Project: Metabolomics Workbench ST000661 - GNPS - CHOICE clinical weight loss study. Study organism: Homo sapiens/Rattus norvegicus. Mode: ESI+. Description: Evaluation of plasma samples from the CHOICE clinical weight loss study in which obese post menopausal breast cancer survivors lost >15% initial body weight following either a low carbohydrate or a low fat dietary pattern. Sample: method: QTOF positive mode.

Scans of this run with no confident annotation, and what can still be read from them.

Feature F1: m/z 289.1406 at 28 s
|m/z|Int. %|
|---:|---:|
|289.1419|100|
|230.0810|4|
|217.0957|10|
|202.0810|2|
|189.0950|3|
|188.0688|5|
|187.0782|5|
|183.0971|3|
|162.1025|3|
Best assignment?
Composition C15H22NaO4+; not identified further. This ion alone may not settle the call.

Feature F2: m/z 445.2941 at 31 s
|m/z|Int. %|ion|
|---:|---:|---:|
|445.2967|100|C27H41O5+ (precursor)|
|427.2874|16||
|427.0377|3||
|409.2890|3||
|409.2693|4||
|271.2321|4||
|271.2053|68|C19H27O+|
|253.1942|35|C19H25+|
|217.0148|3||
|213.1648|3||
|171.1199|3||
|159.1172|7|C12H15+|
|157.1010|9|C12H13+|
|147.1175|3|C11H15+|
|142.0832|3||
|133.0993|3||
|59.0646|36||
Best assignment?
Ion C27H41O5+, likely [M+H]+ of C27H40O5; structure open. Class: Steroids and steroid derivatives. A better scan would help confirm this.

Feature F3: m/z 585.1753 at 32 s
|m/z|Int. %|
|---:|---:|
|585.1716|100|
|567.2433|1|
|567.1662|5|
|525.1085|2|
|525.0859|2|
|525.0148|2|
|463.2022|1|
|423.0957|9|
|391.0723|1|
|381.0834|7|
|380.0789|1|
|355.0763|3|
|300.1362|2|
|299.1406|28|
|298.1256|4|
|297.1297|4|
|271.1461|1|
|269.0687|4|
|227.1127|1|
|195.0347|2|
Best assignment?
Neutral losses: H2O to 567.1662. No confident formula. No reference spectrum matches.

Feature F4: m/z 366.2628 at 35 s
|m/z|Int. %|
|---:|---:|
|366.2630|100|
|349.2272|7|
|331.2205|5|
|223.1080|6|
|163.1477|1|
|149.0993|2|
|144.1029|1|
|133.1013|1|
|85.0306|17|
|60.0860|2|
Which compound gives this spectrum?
Best ion formula, uncertain: C21H36NO4+.

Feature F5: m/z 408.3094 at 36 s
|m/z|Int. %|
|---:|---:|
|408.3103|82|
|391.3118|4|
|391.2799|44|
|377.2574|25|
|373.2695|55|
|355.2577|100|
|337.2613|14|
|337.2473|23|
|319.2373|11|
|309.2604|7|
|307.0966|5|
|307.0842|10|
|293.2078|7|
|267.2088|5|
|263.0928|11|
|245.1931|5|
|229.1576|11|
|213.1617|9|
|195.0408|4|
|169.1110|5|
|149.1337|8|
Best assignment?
Best ion formula, uncertain: C24H42NO4+. A better scan would help confirm this.

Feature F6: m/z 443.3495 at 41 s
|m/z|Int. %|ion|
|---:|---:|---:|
|443.3501|78|C29H47O3+ (precursor)|
|425.3398|34|C29H45O2+ (loss of H2O)|
|407.3469|5||
|399.1754|10||
|397.3464|5|C28H45O+ (loss of CH2O2)|
|389.2828|5||
|337.2064|7||
|269.1895|17|C19H25O+|
|251.1768|6||
|189.1270|17|C13H17O+|
|175.1129|4||
|149.0959|100|C10H13O+|
What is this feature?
Best ion formula, uncertain: C29H47O3+. A better scan would help confirm this.

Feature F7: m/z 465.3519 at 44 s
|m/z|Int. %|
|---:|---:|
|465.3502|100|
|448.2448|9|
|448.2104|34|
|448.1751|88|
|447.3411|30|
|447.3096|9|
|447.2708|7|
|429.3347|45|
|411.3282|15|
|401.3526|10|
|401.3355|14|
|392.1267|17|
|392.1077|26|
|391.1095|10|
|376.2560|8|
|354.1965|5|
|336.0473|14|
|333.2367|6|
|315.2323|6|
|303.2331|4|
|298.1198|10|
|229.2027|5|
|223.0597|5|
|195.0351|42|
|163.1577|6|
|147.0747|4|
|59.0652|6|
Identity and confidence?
Neutral losses: H2O to 447.3411, CH2O2 + H2O to 401.3355. No confident formula. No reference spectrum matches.

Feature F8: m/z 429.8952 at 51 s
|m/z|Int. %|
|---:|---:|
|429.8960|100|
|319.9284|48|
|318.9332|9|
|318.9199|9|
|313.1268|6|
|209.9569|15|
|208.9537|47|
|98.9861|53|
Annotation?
Ion C9H16Cl6O4P+, likely [M+H]+ of C9H15Cl6O4P; structure open. Class: Organic phosphoric acids and derivatives. What was isolated is the M+1 isotope of that ion.
